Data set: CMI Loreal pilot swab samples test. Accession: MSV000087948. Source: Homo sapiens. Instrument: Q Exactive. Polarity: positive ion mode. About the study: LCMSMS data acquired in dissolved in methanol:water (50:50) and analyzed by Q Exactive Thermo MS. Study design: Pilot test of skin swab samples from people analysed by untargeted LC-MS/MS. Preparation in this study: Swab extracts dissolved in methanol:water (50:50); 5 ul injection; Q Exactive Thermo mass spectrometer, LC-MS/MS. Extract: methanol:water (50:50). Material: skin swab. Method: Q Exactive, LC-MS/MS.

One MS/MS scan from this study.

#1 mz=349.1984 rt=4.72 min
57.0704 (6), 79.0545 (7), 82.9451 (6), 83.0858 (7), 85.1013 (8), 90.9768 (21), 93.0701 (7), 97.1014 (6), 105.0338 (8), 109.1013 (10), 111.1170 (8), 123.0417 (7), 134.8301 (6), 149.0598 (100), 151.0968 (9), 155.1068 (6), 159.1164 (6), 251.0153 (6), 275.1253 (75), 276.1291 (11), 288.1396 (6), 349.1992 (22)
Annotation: Best ion formula, uncertain: C18H30NaO5+. Another ion of the same compound would help confirm this.
Assigned peaks: 57.0704 C4H9+; 79.0545 C6H7+; 83.0858 C6H11+; 85.1013 C6H13+; 93.0701 C7H9+; 97.1014 C7H13+; 105.0338 C7H5O+; 109.1013 C8H13+; 111.1170 C8H15+; 123.0417 C5H8NaO2+; 149.0598 C9H9O2+; 151.0968 C6H15O4+ loss of C12H15NaO; 155.1068 C9H15O2+ loss of C9H15NaO3; 159.1164 C12H15+ loss of C6H15NaO5; 275.1253 C14H20NaO4+ loss of C4H10O; 349.1992 C18H30NaO5+ (precursor)
